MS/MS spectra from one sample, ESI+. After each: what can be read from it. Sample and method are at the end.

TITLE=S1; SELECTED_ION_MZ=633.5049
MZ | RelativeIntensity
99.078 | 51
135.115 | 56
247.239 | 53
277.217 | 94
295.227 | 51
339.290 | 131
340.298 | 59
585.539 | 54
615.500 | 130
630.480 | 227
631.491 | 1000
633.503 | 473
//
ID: Tentative composition C39H69O6+. This scan alone may not settle the call. RT 651 s.

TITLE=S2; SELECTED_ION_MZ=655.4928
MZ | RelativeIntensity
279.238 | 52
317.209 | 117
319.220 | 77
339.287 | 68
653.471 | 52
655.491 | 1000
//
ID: Tentative composition C39H68NaO6+. This scan alone may not settle the call. Estimated probability 0.70. RT 652 s.
Assigned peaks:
319.220: C18H32NaO3+
655.491: C39H68NaO6+ precursor

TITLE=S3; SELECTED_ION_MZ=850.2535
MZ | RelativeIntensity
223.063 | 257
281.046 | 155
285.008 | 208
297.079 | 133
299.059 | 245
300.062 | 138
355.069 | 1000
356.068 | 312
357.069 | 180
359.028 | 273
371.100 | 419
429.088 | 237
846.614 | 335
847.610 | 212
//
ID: Reads as siloxane background ion. Estimated probability 0.95. RT 658 s.

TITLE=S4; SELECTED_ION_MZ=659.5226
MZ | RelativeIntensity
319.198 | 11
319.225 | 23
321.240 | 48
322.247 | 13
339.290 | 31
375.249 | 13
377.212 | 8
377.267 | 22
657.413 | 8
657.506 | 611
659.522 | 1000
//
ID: Ion formula C39H72NaO6+; adduct and structure open. RT 663 s.

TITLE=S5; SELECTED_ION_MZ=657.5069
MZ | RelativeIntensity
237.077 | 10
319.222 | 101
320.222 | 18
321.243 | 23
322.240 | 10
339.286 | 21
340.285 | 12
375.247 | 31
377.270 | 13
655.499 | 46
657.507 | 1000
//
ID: Tentative composition C39H70NaO6+. RT 668 s.
Assigned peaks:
321.243: C20H33O3+
377.270: C23H37O4+
657.507: C39H70NaO6+ precursor

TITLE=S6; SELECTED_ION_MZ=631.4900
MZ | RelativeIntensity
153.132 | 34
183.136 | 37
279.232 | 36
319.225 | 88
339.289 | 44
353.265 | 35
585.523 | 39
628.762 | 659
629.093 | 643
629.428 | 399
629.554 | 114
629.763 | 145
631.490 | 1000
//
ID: Tentative composition C37H68NaO6+. Much of the strong signal is not assigned to this ion. RT 669 s.

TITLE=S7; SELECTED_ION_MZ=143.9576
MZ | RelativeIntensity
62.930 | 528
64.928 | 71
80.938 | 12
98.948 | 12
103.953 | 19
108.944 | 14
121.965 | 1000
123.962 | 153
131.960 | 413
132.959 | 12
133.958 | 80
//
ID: Reads as inorganic or metal-containing ion. Estimated probability 0.80. RT 673 s.

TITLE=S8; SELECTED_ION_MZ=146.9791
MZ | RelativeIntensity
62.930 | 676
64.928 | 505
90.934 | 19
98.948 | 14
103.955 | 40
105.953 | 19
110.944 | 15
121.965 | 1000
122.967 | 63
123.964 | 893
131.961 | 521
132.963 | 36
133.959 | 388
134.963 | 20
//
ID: Reads as inorganic or metal-containing ion. Estimated probability 0.80. RT 681 s.

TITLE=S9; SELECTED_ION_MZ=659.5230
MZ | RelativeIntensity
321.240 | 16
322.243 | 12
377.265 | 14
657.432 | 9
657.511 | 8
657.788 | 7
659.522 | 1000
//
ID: Likely formula C39H72O6 ([M+Na]+, ion C39H72NaO6+). Estimated probability 0.91. RT 691 s.
Structure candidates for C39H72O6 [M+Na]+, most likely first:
CCCCCCC(O)CC=CCCCCCCCC(=O)OCCCOC(=O)CCCCCCCC=CCC(O)CCCCCC: 0.11
CCCCCCC(O)CC=CCCCCCCCC(=O)OCC(C)OC(=O)CCCCCCCC=CCC(O)CCCCCC: 0.06
not listed: 0.83

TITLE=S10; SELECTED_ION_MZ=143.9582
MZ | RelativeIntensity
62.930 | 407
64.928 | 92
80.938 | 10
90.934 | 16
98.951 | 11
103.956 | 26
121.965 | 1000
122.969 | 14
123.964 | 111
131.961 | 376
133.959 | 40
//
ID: Reads as inorganic or metal-containing ion. Estimated probability 0.80. RT 704 s.

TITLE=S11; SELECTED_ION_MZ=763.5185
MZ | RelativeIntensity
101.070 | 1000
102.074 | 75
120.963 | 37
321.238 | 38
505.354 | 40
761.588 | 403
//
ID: Tentative composition C42H77NaO8P+. Another ion of the same compound would help confirm this. Much of the strong signal is not assigned to this ion. RT 708 s.

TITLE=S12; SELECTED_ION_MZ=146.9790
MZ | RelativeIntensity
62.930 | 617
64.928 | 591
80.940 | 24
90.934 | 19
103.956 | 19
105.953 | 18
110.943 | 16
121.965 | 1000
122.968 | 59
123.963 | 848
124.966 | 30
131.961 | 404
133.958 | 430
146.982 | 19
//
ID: Reads as inorganic or metal-containing ion. Estimated probability 0.80. RT 711 s.

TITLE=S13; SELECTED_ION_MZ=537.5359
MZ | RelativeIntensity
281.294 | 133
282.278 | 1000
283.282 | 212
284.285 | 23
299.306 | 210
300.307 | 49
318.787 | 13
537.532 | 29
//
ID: [M+H]+ of C34H68N2O2; a weak lead is N-[2-(hexadecanoylamino)ethyl]hexadecanamide, CCCCCCCCCCCCCCCC(=O)NCCNC(=O)CCCCCCCCCCCCCCC or something close to it. Likely class: Fatty Acyls. Estimated probability 0.68. RT 719 s.
Assigned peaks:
281.294: C18H37N2+
282.278: C18H36NO+
299.306: C18H39N2O+
537.532: C34H69N2O2+ precursor
Structure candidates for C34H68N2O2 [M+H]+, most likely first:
N-[2-(hexadecanoylamino)ethyl]hexadecanamide, CCCCCCCCCCCCCCCC(=O)NCCNC(=O)CCCCCCCCCCCCCCC: 0.68
not listed: 0.32

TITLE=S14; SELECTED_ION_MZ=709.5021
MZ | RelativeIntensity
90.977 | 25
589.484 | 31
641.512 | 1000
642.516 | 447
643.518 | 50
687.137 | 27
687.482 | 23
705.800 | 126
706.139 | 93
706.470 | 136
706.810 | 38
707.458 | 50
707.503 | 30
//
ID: Tentative formulas, best first: C42H70NaO7+ (57% of fragment height). RT 721 s.

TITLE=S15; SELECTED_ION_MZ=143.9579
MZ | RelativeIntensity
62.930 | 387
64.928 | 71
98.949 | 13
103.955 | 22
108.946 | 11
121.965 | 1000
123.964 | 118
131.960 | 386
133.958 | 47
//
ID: Reads as inorganic or metal-containing ion. Estimated probability 0.80. RT 736 s.

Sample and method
Source given for the study: food metagenome
MS platform: maXis
Sample metadata: extract: ethanol-water (19:1); material: Beef_steaks_and_meat_cooked; setting: solid material, frozen; method: C18 reverse phase UHPLC, ESI positive, Bruker maXis impact HD
Study: GFOP - Food - Beverage - Data set 1
Repository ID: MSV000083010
